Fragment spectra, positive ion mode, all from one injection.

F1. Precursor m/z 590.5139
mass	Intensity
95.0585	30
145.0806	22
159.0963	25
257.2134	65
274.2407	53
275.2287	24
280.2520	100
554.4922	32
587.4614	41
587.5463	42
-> Losses from the precursor: 2 H2O to 554.4922. Observed at 10.1 min.

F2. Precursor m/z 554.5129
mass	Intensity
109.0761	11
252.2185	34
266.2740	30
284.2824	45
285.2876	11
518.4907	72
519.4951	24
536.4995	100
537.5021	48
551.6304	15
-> Losses from the precursor: 2 H2O to 518.4907. Low-mass fragments fit 109.0761 C6H9N2+. Observed at 10.2 min.

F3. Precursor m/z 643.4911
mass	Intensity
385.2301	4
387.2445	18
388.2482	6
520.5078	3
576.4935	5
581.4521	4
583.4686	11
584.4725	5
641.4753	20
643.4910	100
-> Best ion formula, uncertain: C38H68NaO6+. Observed at 10.2 min.

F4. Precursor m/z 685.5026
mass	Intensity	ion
369.2343	5
565.4594	8
566.4603	5
623.4660	7
625.4812	64	C38H66NaO5+ (C2H4O2 lost)
626.4831	22
627.4885	6
682.5945	4
683.4877	13
685.5029	100	C40H70NaO7+ precursor
-> Likely formula C40H70O7 ([M+Na]+, ion C40H70NaO7+). Observed at 10.2 min.

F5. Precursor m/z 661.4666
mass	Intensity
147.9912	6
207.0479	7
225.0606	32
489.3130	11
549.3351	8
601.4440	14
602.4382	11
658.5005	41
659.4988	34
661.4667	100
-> Best ion formula, uncertain: C37H66NaO8+. Observed at 10.2 min.

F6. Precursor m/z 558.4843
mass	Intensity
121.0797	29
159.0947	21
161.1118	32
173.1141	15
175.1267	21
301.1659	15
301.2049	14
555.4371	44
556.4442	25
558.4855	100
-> No confident match or formula. Observed at 10.3 min.

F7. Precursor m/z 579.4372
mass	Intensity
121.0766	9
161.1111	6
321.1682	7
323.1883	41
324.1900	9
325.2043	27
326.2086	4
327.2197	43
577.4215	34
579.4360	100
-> Low-mass fragments fit 121.0766 C7H9N2+. Observed at 10.3 min.

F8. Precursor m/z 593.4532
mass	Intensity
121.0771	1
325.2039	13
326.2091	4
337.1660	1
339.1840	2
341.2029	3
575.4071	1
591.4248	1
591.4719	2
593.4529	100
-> Candidate ion formulas, none certain: C34H61N2O6+ (score 0.20, explains 37%). Observed at 10.3 min.

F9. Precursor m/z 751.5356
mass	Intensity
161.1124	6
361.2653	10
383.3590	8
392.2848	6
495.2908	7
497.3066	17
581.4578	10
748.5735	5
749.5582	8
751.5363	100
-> No annotation. Observed at 10.3 min.

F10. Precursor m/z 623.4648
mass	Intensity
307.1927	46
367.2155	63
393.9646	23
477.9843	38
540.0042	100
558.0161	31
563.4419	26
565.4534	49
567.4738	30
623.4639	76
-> Losses from the precursor: C2H4O2 to 563.4419. Observed at 10.5 min.

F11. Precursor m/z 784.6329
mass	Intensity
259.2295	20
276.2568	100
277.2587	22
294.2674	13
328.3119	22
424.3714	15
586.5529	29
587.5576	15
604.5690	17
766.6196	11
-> Losses from the precursor: H2O to 766.6196, C6H12O6 to 604.5690. Observed at 10.5 min.

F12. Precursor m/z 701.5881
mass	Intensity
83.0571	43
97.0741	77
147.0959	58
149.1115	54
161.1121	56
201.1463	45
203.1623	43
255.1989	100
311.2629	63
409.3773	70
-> No annotation. Observed at 10.7 min.

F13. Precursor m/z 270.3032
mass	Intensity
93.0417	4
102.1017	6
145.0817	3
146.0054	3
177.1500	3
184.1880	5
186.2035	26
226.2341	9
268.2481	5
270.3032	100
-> No annotation. Observed at 10.8 min.

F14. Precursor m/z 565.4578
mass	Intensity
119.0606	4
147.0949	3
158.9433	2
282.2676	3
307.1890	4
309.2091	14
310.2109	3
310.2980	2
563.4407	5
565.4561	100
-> Low-mass fragments fit 119.0606 C7H7N2+. Observed at 11.0 min.

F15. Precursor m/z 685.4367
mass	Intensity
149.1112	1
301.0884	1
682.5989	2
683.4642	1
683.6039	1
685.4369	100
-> Composition C42H63NaO4P+; not identified further. Another ion of the same compound would help confirm this. Observed at 11.0 min.

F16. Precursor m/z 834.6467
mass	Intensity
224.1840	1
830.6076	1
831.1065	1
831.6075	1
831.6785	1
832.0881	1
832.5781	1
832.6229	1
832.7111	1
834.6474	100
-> Best ion formula, uncertain: C47H89NNaO9+. Another ion of the same compound would help confirm this. Observed at 11.2 min.

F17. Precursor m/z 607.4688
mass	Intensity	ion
95.0579	7
147.0947	6
159.0968	8
224.1099	18
547.4464	100	C36H60NaO2+ (C2H4O2 lost)
548.4508	39
549.4542	16
592.6012	7
605.4227	8
607.4713	32	C38H64NaO4+ precursor
-> Best ion formula, uncertain: C38H64NaO4+. This scan alone may not settle the call. Observed at 11.6 min.

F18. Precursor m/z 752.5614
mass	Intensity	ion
203.1629	12
269.2125	7
294.3046	8
307.2895	14
349.1896	12
361.2654	100
362.2686	21
392.2859	36
611.5375	12	C41H71O3+
612.5460	8	C37H75NO3P+
-> Best ion formula, uncertain: C43H79NO7P+. This scan alone may not settle the call. Observed at 12.1 min.

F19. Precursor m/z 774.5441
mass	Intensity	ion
120.9413	28
163.9884	59
184.0547	30
307.2891	16
463.2185	26
633.5212	38	C41H70NaO3+
634.5271	14
731.5009	98	C41H73NaO7P+ (C2H5N lost)
732.5048	52	C41H74NaO7P+•
774.5430	100	C43H78NNaO7P+ precursor
-> A weak lead: PE O-38:5, C43H78NO7P, [M+Na]+. Another ion of the same compound would help confirm this. Observed at 12.2 min.

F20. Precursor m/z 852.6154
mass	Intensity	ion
85.0726	6
141.1416	4
169.1761	4
184.0553	9
425.2986	5
428.3095	7
667.6017	100	C45H79O3+
668.6060	53
669.6104	12
849.7182	4
-> Best ion formula, uncertain: C48H87NO9P+. Observed at 12.2 min.

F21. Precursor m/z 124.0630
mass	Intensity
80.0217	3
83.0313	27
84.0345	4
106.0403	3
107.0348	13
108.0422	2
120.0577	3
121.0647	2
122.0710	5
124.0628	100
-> Unknown. Observed at 12.2 min.

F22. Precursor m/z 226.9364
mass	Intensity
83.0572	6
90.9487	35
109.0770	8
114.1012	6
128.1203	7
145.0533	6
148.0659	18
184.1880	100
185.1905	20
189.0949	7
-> Likely inorganic or metal-containing ion. This scan alone may not settle the call. Observed at 12.2 min.

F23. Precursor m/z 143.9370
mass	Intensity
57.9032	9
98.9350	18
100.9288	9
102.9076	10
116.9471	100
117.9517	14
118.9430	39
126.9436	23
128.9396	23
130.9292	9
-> Likely inorganic or metal-containing ion. Observed at 12.3 min.

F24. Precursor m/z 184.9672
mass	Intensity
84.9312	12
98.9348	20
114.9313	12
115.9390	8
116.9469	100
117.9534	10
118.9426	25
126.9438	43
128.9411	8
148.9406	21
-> Likely inorganic or metal-containing ion. Observed at 12.3 min.

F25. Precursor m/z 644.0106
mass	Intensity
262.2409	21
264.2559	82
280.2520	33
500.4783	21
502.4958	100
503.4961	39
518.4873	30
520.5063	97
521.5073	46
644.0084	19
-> Likely inorganic or metal-containing ion. This scan alone may not settle the call. Observed at 12.3 min.

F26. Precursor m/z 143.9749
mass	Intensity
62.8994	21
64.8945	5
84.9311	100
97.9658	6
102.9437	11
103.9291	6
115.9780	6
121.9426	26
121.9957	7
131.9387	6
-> Likely inorganic or metal-containing ion. Observed at 12.4 min.

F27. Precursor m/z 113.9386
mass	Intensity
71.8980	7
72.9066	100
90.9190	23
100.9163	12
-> Likely inorganic or metal-containing ion. Observed at 12.5 min.

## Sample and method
Organism or sample type: Sarcophyton glaucum
MS platform: maXis
Sample: genotype: clade D; extract: dichloromethane-methanol (1:1); latitude and longitude as deposited: 7.18 N, 134.36 E; method: C18 reverse phase, ESI positive, maXis; material: soft coral tissue, dried
Data set: Sarcophyton coral samples from Palau
